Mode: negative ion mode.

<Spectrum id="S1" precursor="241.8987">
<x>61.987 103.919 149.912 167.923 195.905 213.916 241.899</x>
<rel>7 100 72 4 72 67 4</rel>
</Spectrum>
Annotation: Likely inorganic or metal-containing ion. Estimated probability 0.80. It comes off at 695 s. Collision energy 30.

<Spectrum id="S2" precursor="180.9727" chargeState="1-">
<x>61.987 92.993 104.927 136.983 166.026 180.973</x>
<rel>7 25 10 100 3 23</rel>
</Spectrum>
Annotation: Likely inorganic or metal-containing ion. Estimated probability 0.80. It comes off at 696 s. Collision energy 30.

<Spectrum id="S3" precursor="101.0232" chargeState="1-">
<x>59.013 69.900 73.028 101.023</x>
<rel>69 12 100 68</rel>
<ann>"C2H3O2-" "" "C3H5O2-" "C4H5O3- precursor"</ann>
</Spectrum>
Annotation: Tentative composition C4H5O3-. Estimated probability 0.90. It comes off at 696 s. Collision energy 30.

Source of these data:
Organism or sample type: Arabidopsis thaliana
Acquired on: Thermo Q Exactive HF hybrid Orbitrap
Method: HILIC amide, negative mode
Material: plant tissue
Data set: Arabidopsis Nit1 knockout metabolomics
Repository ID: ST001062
